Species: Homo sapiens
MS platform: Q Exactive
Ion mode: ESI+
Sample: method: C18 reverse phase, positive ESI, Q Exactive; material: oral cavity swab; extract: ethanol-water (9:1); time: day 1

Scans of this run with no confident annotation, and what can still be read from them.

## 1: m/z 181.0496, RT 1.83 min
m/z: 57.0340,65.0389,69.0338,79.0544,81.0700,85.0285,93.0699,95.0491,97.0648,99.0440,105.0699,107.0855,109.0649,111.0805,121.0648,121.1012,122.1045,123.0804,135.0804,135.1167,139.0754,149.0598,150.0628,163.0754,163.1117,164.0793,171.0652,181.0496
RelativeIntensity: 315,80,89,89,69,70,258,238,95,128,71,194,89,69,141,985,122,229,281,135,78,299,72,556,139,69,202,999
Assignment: Composition C9H9O4+; not identified further.

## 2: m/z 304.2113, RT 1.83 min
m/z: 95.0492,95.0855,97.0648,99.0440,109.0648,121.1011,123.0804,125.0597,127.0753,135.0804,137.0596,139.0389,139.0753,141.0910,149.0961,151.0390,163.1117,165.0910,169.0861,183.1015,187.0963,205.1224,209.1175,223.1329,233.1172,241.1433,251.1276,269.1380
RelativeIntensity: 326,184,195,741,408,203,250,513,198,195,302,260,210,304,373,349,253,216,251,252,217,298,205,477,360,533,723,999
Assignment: Small ions: 95.0855 C7H11+.

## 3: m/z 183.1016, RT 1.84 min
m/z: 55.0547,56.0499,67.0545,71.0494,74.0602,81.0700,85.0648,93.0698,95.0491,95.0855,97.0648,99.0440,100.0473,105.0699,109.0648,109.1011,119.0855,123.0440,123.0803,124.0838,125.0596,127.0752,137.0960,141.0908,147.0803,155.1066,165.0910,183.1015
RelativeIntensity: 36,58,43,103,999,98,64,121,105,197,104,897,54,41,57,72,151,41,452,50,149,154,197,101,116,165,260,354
ann: -,-,C5H7+ loss of C5H8O3,C4H7O+ loss of C6H8O2,-,C6H9+ loss of C4H6O3,C5H9O+ loss of C5H6O2,C7H9+ loss of C3H6O3,C6H7O+ loss of C4H8O2,C7H11+ loss of C3H4O3,C6H9O+ loss of C4H6O2,C5H7O2+ loss of C5H8O,-,C8H9+ loss of C2H6O3,C7H9O+ loss of C3H6O2,C8H13+ loss of C2H2O3,C9H11+ loss of CH2O2 + H2O,C7H7O2+ loss of C3H8O,-,-,C7H9O2+ loss of C3H6O,C7H11O2+ loss of C3H4O,C9H13O+ loss of CH2O2,C8H13O2+ loss of C2H2O,C10H11O+ loss of 2 H2O,C9H15O2+ loss of CO,C10H13O2+ loss of H2O,C10H15O3+ (precursor)
Assignment: Likely formula C10H14O3 ([M+H]+, ion C10H15O3+). Confidence 0.89.

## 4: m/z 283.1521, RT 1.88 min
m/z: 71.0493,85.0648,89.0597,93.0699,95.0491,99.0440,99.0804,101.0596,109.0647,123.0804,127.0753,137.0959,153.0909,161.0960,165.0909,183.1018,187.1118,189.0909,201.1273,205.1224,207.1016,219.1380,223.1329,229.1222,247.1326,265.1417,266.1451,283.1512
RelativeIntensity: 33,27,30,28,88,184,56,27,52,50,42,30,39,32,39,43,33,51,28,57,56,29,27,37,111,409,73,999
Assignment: Neutral losses: H2O to 265.1417. Small ions: 93.0699 C7H9+, 89.0597 C4H9O2+, 71.0493 C4H7O+.

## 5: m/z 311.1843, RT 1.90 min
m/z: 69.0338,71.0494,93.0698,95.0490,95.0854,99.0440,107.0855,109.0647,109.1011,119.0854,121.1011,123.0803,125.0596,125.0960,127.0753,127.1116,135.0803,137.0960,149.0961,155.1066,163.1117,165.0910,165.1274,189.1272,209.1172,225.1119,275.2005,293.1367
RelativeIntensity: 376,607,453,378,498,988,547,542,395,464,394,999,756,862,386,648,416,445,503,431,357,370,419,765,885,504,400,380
ann: C4H5O+,C4H7O+,C7H9+,C6H7O+,C7H11+,C5H7O2+,C8H11+,C7H9O+,C8H13+,C9H11+ loss of C8H16O5,-,-,C7H9O2+ loss of C10H18O3,-,C7H11O2+ loss of C10H16O3,C8H15O+ loss of C9H12O4,-,C9H13O+ loss of C8H14O4,-,C9H15O2+ loss of C8H12O3,C11H15O+ loss of C6H12O4,C10H13O2+ loss of C7H14O3,C11H17O+ loss of C6H10O4,C13H17O+ loss of C4H10O4,C12H17O3+ loss of C5H10O2,C12H17O4+ loss of C5H10O,-,-
Assignment: Tentative composition C17H27O5+. Confidence 0.87.

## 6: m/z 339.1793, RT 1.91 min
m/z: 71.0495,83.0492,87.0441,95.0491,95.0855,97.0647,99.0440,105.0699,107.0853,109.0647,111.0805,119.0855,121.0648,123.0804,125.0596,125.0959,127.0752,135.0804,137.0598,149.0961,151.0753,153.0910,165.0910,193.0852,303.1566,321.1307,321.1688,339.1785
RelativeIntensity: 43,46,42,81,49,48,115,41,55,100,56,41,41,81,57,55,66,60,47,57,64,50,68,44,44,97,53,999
ann: C4H7O+,C5H7O+,C4H7O2+,C6H7O+,C7H11+,C6H9O+,C5H7O2+,C8H9+,C8H11+,C7H9O+,C7H11O+,C9H11+,C8H9O+,-,C7H9O2+,-,C7H11O2+,-,C8H9O2+,-,C9H11O2+ loss of C9H16O4,C9H13O2+ loss of C9H14O4,C10H13O2+ loss of C8H14O4,C11H13O3+ loss of C7H14O3,-,-,C18H25O5+ loss of H2O,C18H27O6+ (precursor)
Assignment: Tentative composition C18H27O6+. A better scan would help confirm this. Confidence 0.79.

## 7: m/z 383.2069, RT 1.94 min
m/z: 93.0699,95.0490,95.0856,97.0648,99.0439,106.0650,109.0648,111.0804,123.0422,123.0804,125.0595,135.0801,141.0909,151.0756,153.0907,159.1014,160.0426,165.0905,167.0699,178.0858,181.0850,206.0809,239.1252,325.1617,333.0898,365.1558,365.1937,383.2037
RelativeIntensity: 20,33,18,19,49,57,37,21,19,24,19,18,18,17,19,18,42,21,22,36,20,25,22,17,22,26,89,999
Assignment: Small ions: 106.0650 C7H8N+, 95.0856 C7H11+, 93.0699 C7H9+.

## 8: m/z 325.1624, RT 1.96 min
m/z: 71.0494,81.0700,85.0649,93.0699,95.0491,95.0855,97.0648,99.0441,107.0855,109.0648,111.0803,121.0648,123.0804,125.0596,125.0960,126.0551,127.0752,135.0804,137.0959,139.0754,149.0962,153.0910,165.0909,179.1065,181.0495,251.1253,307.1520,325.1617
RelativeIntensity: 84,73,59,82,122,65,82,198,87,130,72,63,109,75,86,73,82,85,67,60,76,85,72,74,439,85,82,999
ann: C4H7O+,C6H9+,C5H9O+,C7H9+,C6H7O+,C7H11+,C6H9O+,C5H7O2+,C8H11+,C7H9O+,C7H11O+,C8H9O+,-,C7H9O2+,-,-,C7H11O2+ loss of C8H15NaO4,-,C9H13O+ loss of C6H13NaO5,C8H11O2+ loss of C7H15NaO4,-,C9H13O2+ loss of C6H13NaO4,C10H13O2+ loss of C5H13NaO4,C11H15O2+ loss of C4H11NaO4,-,C12H20NaO4+ loss of C3H6O2,C15H24NaO5+ loss of H2O,C15H26NaO6+ (precursor)
Assignment: Likely formula C15H26O6 ([M+Na]+, ion C15H26NaO6+). Confidence 0.76.

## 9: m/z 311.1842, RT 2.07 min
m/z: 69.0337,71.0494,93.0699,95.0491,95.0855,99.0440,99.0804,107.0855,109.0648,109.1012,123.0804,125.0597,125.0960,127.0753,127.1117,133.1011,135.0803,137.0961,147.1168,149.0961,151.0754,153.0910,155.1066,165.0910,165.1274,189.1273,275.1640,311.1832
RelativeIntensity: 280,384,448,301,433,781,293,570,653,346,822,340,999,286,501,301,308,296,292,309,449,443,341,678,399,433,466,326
ann: C4H5O+,C4H7O+,C7H9+,C6H7O+,C7H11+,C5H7O2+,C6H11O+,C8H11+,C7H9O+,C8H13+,-,C7H9O2+ loss of C10H18O3,-,C7H11O2+ loss of C10H16O3,C8H15O+ loss of C9H12O4,-,-,C9H13O+ loss of C8H14O4,C11H15+ loss of C6H12O5,-,C9H11O2+ loss of C8H16O3,C9H13O2+ loss of C8H14O3,C9H15O2+ loss of C8H12O3,C10H13O2+ loss of C7H14O3,C11H17O+ loss of C6H10O4,C13H17O+ loss of C4H10O4,C17H23O3+ loss of 2 H2O,C17H27O5+ (precursor)
Assignment: Tentative composition C17H27O5+. Confidence 0.87.

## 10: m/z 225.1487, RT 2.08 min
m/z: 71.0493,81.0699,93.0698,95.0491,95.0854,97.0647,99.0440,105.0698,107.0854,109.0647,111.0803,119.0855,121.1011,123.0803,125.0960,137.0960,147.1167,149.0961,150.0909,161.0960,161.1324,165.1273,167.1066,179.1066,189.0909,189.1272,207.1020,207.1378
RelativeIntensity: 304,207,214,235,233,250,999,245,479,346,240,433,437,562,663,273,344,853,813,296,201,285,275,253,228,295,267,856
ann: C4H7O+ loss of C9H14O2,C6H9+ loss of C7H12O3,C7H9+ loss of C6H12O3,C6H7O+ loss of C7H14O2,C7H11+ loss of C6H10O3,C6H9O+ loss of C7H12O2,C5H7O2+ loss of C8H14O,C8H9+ loss of C5H12O3,C8H11+ loss of C5H10O3,C7H9O+ loss of C6H12O2,C7H11O+ loss of C6H10O2,C9H11+ loss of C4H10O3,-,-,-,C9H13O+ loss of C4H8O2,C11H15+ loss of C2H6O3,-,-,C11H13O+ loss of C2H8O2,C12H17+ loss of CH2O2 + H2O,C11H17O+ loss of C2H4O2,C10H15O2+ loss of C3H6O,C11H15O2+ loss of C2H6O,-,C13H17O+ loss of 2 H2O,-,C13H19O2+ loss of H2O
Assignment: Likely formula C13H20O3 ([M+H]+, ion C13H21O3+). Confidence 0.87.

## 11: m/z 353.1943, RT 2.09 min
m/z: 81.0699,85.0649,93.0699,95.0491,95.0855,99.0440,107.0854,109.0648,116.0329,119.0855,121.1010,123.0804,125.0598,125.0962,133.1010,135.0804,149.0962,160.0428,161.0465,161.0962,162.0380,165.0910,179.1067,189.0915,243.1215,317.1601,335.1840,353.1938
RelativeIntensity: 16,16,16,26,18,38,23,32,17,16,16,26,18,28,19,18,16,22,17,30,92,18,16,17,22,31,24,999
ann: C6H9+,C5H9O+,C7H9+,C6H7O+,C7H11+,C5H7O2+,C8H11+,C7H9O+,-,C9H11+,-,-,C7H9O2+,-,-,-,-,-,-,C11H13O+ loss of C6H17NaO5,-,C10H13O2+ loss of C7H17NaO4,C11H15O2+ loss of C6H15NaO4,C12H13O2+ loss of C5H17NaO4,-,-,C17H28NaO5+ loss of H2O,C17H30NaO6+ (precursor)
Assignment: Likely formula C17H30O6 ([M+Na]+, ion C17H30NaO6+). A better scan would help confirm this. Confidence 0.76.

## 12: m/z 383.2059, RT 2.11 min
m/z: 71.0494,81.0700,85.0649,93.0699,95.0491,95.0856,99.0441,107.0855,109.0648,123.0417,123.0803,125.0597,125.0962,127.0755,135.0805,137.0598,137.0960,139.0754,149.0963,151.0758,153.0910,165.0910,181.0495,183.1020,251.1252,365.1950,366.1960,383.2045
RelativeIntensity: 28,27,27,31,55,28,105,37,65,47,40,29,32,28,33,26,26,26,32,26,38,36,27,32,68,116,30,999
ann: C4H7O+,C6H9+,C5H9O+,C7H9+,C6H7O+,C7H11+,C5H7O2+,C8H11+,C7H9O+,C5H8NaO2+,-,C7H9O2+,-,C7H11O2+,-,C8H9O2+,C9H13O+,C8H11O2+,-,C9H11O2+,C9H13O2+,C10H13O2+,C9H9O4+,C10H15O3+,C12H20NaO4+ loss of C6H12O3,C18H30NaO6+ loss of H2O,-,C18H32NaO7+ (precursor)
Assignment: Tentative composition C18H32NaO7+. Confidence 0.57.

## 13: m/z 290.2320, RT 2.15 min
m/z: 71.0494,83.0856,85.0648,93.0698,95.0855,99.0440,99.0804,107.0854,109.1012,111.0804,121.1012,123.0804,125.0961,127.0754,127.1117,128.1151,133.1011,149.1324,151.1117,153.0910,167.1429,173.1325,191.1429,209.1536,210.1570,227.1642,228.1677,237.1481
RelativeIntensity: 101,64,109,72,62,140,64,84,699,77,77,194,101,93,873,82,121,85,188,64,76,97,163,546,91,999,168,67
ann: C4H7O+,C6H11+,C5H9O+,C7H9+ loss of C8H23NO4,C7H11+ loss of C8H21NO4,C5H7O2+ loss of C10H25NO2,C6H11O+ loss of C9H21NO3,C8H11+ loss of C7H21NO4,C8H13+ loss of C7H19NO4,C7H11O+ loss of C8H21NO3,-,-,-,C7H11O2+ loss of C8H21NO2,C8H15O+ loss of C7H17NO3,-,-,C11H17+ loss of C4H15NO4,C10H15O+ loss of C5H17NO3,C9H13O2+ loss of C6H19NO2,-,C13H17+ loss of C2H15NO4,C13H19O+ loss of C2H13NO3,C13H21O2+ loss of C2H11NO2,-,C13H23O3+ loss of C2H9NO,-,-
Assignment: Likely formula C15H28O4 ([M+NH4]+, ion C15H32NO4+). Confidence 0.85.

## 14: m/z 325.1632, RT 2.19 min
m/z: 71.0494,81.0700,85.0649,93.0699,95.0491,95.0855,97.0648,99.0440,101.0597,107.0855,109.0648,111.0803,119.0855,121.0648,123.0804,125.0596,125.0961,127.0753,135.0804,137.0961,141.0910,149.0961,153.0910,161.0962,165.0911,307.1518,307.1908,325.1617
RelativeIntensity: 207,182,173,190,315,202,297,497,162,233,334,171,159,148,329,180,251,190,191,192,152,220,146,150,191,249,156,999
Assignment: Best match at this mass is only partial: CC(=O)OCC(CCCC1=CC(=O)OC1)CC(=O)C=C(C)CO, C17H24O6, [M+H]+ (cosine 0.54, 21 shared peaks). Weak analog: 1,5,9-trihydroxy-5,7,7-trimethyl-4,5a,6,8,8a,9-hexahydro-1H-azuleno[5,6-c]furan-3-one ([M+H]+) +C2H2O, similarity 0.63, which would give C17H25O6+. Tentative formulas, best first: C17H25O6+ (95% of fragment height). Top candidate: [M+H]+ of C17H24O6. Assuming C17H25O6+: assigned ions: 165.0911 C10H13O2+, 161.0962 C11H13O+, 153.0910 C9H13O2+, 141.0910 C8H13O2+, 137.0961 C9H13O+, 127.0753 C7H11O2+, 125.0596 C7H9O2+, 121.0648 C8H9O+, 119.0855 C9H11+, 111.0803 C7H11O+, 109.0648 C7H9O+, 107.0855 C8H11+, 101.0597 C5H9O2+, 99.0440 C5H7O2+, 97.0648 C6H9O+, 95.0855 C7H11+, 95.0491 C6H7O+, 93.0699 C7H9+, 85.0649 C5H9O+, 81.0700 C6H9+, 71.0494 C4H7O+. Neutral losses: H2O to 307.1518.

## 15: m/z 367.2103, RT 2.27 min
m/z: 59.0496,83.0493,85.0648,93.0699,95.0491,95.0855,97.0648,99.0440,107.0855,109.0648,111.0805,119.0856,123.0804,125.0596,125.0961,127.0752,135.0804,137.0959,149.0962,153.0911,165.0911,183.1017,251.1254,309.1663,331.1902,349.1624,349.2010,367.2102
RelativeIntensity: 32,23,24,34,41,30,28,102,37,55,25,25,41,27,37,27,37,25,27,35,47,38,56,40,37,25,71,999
ann: C3H7O+,C5H7O+,C5H9O+,C7H9+,C6H7O+,C7H11+,C6H9O+,C5H7O2+,C8H11+,C7H9O+,C7H11O+,C9H11+,-,C7H9O2+,-,C7H11O2+,-,C9H13O+,-,C9H13O2+,C10H13O2+,C10H15O3+ loss of C8H17NaO3,C12H20NaO4+ loss of C6H12O2,C15H26NaO5+ loss of C3H6O,-,-,-,C18H32NaO6+ (precursor)
Assignment: Tentative composition C18H32NaO6+. Confidence 0.77.
